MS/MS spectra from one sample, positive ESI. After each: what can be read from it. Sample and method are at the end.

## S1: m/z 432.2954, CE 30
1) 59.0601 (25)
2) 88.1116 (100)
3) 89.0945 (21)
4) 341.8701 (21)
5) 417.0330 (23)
Tentative composition C22H42NO7+. A better scan would help confirm this. The spectrum may be mixed. Elutes at 27.9 min.
Peak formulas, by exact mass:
- 88.1116: C5H14N+

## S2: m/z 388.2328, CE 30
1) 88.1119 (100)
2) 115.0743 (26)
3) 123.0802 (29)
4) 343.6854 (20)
Tentative composition C19H34NO7+. The spectrum may be mixed. Elutes at 27.9 min.
Peak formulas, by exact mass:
- 88.1119: C5H14N+
- 115.0743: C6H11O2+
- 123.0802: C8H11O+

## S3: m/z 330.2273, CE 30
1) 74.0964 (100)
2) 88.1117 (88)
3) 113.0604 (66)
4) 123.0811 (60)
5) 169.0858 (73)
Tentative composition C17H32NO5+. The spectrum may be mixed. Elutes at 27.9 min.
Peak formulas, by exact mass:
- 74.0964: C4H12N+
- 88.1117: C5H14N+
- 113.0604: C6H9O2+
- 123.0811: C8H11O+
- 169.0858: C9H13O3+

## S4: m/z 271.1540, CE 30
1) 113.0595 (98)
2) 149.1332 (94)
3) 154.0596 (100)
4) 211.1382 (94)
Tentative composition C14H23O5+. This ion alone may not settle the call. Much of the strong signal is not assigned to this ion. The spectrum may be mixed. Elutes at 27.9 min.

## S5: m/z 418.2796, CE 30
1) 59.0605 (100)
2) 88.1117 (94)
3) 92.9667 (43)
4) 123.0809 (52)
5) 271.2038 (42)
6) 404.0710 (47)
Tentative composition C21H40NO7+. A better scan would help confirm this. Much of the strong signal is not assigned to this ion. The spectrum may be mixed. Elutes at 27.9 min.

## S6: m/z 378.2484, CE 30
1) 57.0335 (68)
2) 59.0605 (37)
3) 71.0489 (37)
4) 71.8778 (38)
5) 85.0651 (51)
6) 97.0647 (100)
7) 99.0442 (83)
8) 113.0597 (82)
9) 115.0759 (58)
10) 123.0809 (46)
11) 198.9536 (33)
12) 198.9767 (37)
Ion C18H36NO7+, likely [M+NH4]+ of C18H32O7; structure open. The spectrum may be mixed. Elutes at 27.9 min.
Peak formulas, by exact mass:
- 57.0335: C3H5O+
- 71.0489: C4H7O+
- 85.0651: C5H9O+
- 97.0647: C6H9O+
- 99.0442: C5H7O2+
- 113.0597: C6H9O2+
- 115.0759: C6H11O2+
- 123.0809: C8H11O+

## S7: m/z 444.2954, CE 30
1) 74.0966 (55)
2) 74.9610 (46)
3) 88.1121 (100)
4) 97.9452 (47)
Tentative composition C23H42NO7+. A better scan would help confirm this. The spectrum may be mixed. Elutes at 27.9 min.
Peak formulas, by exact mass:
- 74.0966: C4H12N+
- 88.1121: C5H14N+

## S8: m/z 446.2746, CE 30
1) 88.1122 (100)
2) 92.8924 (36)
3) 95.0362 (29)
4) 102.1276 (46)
Tentative composition C22H40NO8+. This ion alone may not settle the call. The spectrum may be mixed. Elutes at 27.9 min.
Peak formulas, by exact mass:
- 88.1122: C5H14N+
- 95.0362: C5H5NO+•
- 102.1276: C6H16N+

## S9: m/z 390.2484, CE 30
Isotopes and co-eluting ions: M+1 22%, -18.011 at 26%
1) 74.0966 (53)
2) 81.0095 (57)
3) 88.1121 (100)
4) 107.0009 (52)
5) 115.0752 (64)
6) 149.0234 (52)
Tentative composition C19H36NO7+. A better scan would help confirm this. Elutes at 27.9 min.
Peak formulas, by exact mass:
- 74.0966: C4H12N+
- 88.1121: C5H14N+
- 115.0752: C6H11O2+
- 149.0234: C8H5O3+

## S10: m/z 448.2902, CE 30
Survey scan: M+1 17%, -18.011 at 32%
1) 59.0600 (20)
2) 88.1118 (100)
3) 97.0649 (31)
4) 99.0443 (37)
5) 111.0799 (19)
The ion is C22H42NO8+. A better scan would help confirm this. Elutes at 27.9 min.
Peak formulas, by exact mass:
- 97.0649: C6H9O+
- 99.0443: C5H7O2+
- 111.0799: C7H11O+

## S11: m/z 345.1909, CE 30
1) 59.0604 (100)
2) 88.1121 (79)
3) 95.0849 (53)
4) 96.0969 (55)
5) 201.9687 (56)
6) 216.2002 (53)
Tentative composition C17H29O7+. This ion alone may not settle the call. Much of the strong signal is not assigned to this ion. The spectrum may be mixed. Elutes at 27.9 min.

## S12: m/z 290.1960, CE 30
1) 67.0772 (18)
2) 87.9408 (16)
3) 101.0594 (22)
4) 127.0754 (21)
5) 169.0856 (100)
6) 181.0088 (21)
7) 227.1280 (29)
Ion C14H28NO5+, likely [M+NH4]+ of C14H24O5; structure open. Much of the strong signal is not assigned to this ion. The spectrum may be mixed. Elutes at 27.9 min.

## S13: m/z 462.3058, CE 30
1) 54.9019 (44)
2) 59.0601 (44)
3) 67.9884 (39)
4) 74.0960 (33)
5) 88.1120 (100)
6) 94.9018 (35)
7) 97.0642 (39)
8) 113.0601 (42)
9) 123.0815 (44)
Tentative composition C23H44NO8+. This ion alone may not settle the call. The spectrum may be mixed. Elutes at 27.9 min.
Peak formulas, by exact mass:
- 67.9884: C3O2+•
- 74.0960: C4H12N+
- 88.1120: C5H14N+
- 97.0642: C6H9O+
- 113.0601: C6H9O2+

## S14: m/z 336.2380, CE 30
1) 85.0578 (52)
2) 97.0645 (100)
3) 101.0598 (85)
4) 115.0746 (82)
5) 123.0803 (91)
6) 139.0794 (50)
Tentative composition C16H34NO6+. The spectrum may be mixed. Elutes at 27.9 min.
Peak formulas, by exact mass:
- 97.0645: C6H9O+
- 101.0598: C5H9O2+
- 115.0746: C6H11O2+
- 123.0803: C8H11O+

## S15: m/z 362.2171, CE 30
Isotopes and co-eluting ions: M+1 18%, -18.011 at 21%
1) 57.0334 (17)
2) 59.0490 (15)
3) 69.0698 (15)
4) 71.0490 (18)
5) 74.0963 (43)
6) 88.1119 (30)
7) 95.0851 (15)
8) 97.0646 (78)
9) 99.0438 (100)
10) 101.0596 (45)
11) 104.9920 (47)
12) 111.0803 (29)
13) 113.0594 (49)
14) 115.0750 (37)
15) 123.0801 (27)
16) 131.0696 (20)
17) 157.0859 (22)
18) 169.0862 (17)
Tentative composition C17H32NO7+. Elutes at 27.9 min.
Peak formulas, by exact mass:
- 57.0334: C3H5O+
- 59.0490: C3H7O+
- 69.0698: C5H9+
- 71.0490: C4H7O+
- 95.0851: C7H11+
- 97.0646: C6H9O+
- 99.0438: C5H7O2+
- 101.0596: C5H9O2+
- 111.0803: C7H11O+
- 113.0594: C6H9O2+
- 115.0750: C6H11O2+
- 123.0801: C8H11O+
- 131.0696: C6H11O3+
- 157.0859: C8H13O3+
- 169.0862: C9H13O3+

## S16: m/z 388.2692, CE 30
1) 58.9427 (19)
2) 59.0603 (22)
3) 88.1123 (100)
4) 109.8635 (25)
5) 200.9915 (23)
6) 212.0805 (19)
Tentative composition C20H38NO6+. Much of the strong signal is not assigned to this ion. The spectrum may be mixed. Elutes at 27.9 min.

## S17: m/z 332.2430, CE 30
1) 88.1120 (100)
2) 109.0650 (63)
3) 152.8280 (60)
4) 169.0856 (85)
Tentative composition C17H34NO5+. The spectrum may be mixed. Elutes at 27.9 min.
Peak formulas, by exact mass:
- 88.1120: C5H14N+
- 109.0650: C7H9O+
- 169.0856: C9H13O3+

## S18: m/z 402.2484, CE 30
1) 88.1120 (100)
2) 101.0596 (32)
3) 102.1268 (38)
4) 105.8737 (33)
Tentative composition C20H36NO7+. This ion alone may not settle the call. The spectrum may be mixed. Elutes at 27.9 min.
Peak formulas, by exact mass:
- 88.1120: C5H14N+
- 101.0596: C5H9O2+
- 102.1268: C6H16N+

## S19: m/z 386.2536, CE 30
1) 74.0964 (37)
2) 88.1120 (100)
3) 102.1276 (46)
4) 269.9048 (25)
Tentative composition C20H36NO6+. The spectrum may be mixed. Elutes at 27.9 min.
Peak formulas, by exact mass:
- 74.0964: C4H12N+
- 88.1120: C5H14N+
- 102.1276: C6H16N+

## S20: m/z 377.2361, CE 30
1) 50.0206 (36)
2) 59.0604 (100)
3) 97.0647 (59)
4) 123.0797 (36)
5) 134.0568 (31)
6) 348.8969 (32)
Tentative composition C18H34NO7+. The selected precursor is its M+1 isotope peak. The spectrum may be mixed. Elutes at 27.9 min.

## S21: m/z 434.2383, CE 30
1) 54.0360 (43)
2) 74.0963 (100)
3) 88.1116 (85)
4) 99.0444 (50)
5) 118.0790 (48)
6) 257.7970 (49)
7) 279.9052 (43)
Tentative composition C20H36NO9+. A better scan would help confirm this. The spectrum may be mixed. Elutes at 27.9 min.
Peak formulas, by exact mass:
- 74.0963: C4H12N+
- 88.1116: C5H14N+
- 99.0444: C5H7O2+

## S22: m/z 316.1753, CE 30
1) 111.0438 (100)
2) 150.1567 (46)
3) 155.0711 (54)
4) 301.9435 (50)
Tentative composition C15H26NO6+. The spectrum may be mixed. Elutes at 27.9 min.

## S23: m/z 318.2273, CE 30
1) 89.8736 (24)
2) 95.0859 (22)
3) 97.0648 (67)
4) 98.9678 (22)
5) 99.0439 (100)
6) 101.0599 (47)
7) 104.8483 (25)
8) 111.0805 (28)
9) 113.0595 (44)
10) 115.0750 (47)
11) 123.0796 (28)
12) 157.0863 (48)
Tentative composition C16H32NO5+. The spectrum may be mixed. Elutes at 27.9 min.
Peak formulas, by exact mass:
- 95.0859: C7H11+
- 97.0648: C6H9O+
- 99.0439: C5H7O2+
- 101.0599: C5H9O2+
- 111.0805: C7H11O+
- 113.0595: C6H9O2+
- 115.0750: C6H11O2+
- 123.0796: C8H11O+
- 157.0863: C8H13O3+

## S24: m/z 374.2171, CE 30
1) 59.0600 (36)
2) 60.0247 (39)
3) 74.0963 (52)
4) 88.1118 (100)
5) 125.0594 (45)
Tentative composition C18H32NO7+. A better scan would help confirm this. The spectrum may be mixed. Elutes at 27.9 min.
Peak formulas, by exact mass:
- 74.0963: C4H12N+
- 88.1118: C5H14N+
- 125.0594: C7H9O2+

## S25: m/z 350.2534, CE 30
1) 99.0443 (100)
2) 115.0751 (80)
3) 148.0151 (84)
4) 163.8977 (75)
Tentative composition C17H36NO6+. A better scan would help confirm this. The spectrum may be mixed. Elutes at 27.9 min.
Peak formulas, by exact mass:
- 99.0443: C5H7O2+
- 115.0751: C6H11O2+

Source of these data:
Species: Caenorhabditis elegans
Instrument: Thermo Orbitrap ID-X Tribrid
Time: day 1 adult
Medium: NGM plates with OP50, 51 mM NaCl
Genotype: osm-8(dr170) mutant
Material: whole worms (day 1 adults)
Method: positive mode lipidomics, C18
This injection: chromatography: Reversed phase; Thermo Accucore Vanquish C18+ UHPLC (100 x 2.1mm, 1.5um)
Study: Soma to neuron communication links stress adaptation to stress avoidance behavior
